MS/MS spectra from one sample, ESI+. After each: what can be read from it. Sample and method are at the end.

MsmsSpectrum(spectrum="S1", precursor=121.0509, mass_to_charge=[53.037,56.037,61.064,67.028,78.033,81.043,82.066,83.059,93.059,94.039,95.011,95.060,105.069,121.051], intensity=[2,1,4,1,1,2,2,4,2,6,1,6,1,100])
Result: C5H5N4+; most likely C5H4N4 as [M+H]+. No structure assigned. Eluted at 12.9 min.

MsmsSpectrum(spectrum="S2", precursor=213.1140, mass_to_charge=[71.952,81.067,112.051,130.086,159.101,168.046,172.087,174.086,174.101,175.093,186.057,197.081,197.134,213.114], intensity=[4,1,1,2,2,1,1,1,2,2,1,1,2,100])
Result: Ion formula probably C12H13N4+. This scan alone may not settle the call. Eluted at 12.7 min.

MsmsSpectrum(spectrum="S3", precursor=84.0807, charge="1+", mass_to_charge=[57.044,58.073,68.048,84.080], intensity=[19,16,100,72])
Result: Ion formula probably C5H10N+. Eluted at 12.9 min.

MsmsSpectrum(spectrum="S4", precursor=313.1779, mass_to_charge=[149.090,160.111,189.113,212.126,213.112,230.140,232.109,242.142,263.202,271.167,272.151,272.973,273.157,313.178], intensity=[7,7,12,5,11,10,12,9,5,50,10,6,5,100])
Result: Losses from the precursor: C2H2O to 271.167. Small ions: 160.111 C11H14N+. Eluted at 13.0 min.

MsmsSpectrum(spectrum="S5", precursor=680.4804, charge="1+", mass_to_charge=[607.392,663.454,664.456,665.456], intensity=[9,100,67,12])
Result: [M+NH4]+ of C42H63O4P, probably Tris(2,4-di-tert-butylphenyl)phosphate, CC(C)(C)c1ccc(OP(=O)(Oc2ccc(C(C)(C)C)cc2C(C)(C)C)Oc2ccc(C(C)(C)C)cc2C(C)(C)C)c(C(C)(C)C)c1. This scan alone may not settle the call. Confidence 0.75. Eluted at 12.6 min.
Fragment ions: 665.456 C41H64NO4P+•; 663.454 C42H64O4P+ loss of NH3; 607.392 C38H56O4P+ loss of C4H11N
Chance of each structure for C42H63O4P [M+NH4]+: Tris(2,4-di-tert-butylphenyl)phosphate, CC(C)(C)c1ccc(OP(=O)(Oc2ccc(C(C)(C)C)cc2C(C)(C)C)Oc2ccc(C(C)(C)C)cc2C(C)(C)C)c(C(C)(C)C)c1 75%; something else 25%

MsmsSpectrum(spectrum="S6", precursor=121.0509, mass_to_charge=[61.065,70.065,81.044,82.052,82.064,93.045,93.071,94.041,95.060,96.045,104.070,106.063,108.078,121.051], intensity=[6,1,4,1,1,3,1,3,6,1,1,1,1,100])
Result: Ion formula probably C5H5N4+. Eluted at 12.8 min.

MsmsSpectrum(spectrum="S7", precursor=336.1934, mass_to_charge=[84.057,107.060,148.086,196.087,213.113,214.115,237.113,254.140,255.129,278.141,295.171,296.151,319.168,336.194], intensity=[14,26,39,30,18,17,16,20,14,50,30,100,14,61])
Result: Small ions: 148.086 C8H10N3+, 107.060 C6H7N2+. Eluted at 12.9 min.

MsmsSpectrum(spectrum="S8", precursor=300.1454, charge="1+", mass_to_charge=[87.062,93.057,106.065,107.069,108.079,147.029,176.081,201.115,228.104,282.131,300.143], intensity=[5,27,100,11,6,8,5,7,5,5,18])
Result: Ranked ion formulas (unconfirmed): C14H22NO6+, score 0.62. The first would be C14H21NO6 as [M+H]+. Under C14H22NO6+: assigned ions: 147.029 C5H7O5+, 106.065 C7H8N+. Eluted at 12.7 min.

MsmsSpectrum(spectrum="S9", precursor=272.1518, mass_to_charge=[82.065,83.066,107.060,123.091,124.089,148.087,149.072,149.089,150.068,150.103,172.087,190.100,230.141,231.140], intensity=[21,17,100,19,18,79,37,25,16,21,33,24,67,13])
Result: Losses from the precursor: C2H2O to 230.141. Small ions: 172.087 C10H10N3+, 123.091 C7H11N2+, 107.060 C6H7N2+, 82.065 C5H8N+. Eluted at 12.8 min.

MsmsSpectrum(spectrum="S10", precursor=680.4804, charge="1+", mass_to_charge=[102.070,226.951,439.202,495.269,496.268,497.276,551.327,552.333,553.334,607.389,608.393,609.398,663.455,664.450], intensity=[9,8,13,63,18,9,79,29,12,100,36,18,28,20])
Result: Ion formula probably C42H67NO4P+. Confidence 0.86. Eluted at 12.6 min.
Fragment ions: 664.450 C41H63NO4P+ loss of CH4; 663.455 C42H64O4P+ loss of NH3; 607.389 C38H56O4P+ loss of C4H11N; 551.327 C34H48O4P+; 439.202 C26H32O4P+

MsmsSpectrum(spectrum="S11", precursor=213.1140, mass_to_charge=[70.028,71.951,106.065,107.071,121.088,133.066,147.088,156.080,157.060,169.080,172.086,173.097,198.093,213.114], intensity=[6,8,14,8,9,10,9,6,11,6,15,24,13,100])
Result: Ion formula probably C12H13N4+. Eluted at 12.8 min.

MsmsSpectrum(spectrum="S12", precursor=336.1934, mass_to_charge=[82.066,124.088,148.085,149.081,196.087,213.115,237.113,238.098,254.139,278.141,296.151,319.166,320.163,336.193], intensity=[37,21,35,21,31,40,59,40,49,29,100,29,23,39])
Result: Losses from the precursor: NH3 to 319.166. Eluted at 12.9 min.

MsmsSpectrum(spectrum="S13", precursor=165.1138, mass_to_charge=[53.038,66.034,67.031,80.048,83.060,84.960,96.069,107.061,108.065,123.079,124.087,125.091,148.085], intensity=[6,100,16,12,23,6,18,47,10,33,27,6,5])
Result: C8H13N4+; most likely C8H12N4 as [M+H]+. No structure assigned. Confidence 0.86. Eluted at 12.9 min.
Fragment ions: 124.087 C6H10N3+ loss of C2H3N; 123.079 C6H9N3+•; 107.061 C6H7N2+ loss of C2H6N2; 83.060 C4H7N2+ loss of C4H6N2; 80.048 C5H6N+ loss of C3H7N3; 66.034 C4H4N+ loss of C4H9N3; 53.038 C4H5+
Chance of each structure for C8H12N4 [M+H]+: N-[(E)-ethylideneamino]-4,6-dimethylpyrimidin-2-amine, CC=NNc1nc(C)cc(C)n1 6%; N-[(Z)-ethylideneamino]-2,6-dimethylpyrimidin-4-amine, CC=NNc1cc(C)nc(C)n1 4%; N'-(4,6-dimethylpyrimidin-2-yl)ethanimidamide, CC(N)=Nc1nc(C)cc(C)n1 3%; something else 87%

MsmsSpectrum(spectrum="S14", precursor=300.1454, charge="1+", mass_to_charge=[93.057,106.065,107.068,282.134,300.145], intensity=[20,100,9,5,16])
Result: Ranked ion formulas (unconfirmed): C14H22NO6+, score 0.54; C15H26NOS2+, score 0.08. The first would be C14H21NO6 as [M+H]+. Under C14H22NO6+: assigned ions: 282.134 C14H20NO5+, 106.065 C7H8N+. Eluted at 12.6 min.

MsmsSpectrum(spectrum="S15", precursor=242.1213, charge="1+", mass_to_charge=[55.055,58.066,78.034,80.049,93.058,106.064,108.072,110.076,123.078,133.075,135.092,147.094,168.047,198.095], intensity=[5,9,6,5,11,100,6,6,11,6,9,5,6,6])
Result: Small ions: 106.064 C7H8N+, 78.034 C5H4N+. Ranked ion formulas (unconfirmed): C12H20NO2S+, score 0.16. Eluted at 12.7 min.

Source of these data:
Sample origin: Mus musculus
Run details: method: lipidomics CSH positive MS/MS; material: gastric corpus isolated glands
Data set: Metabolomics Workbench ST000354 - GNPS - Metabolite comparison of mouse gastric tissue and glands
Accession: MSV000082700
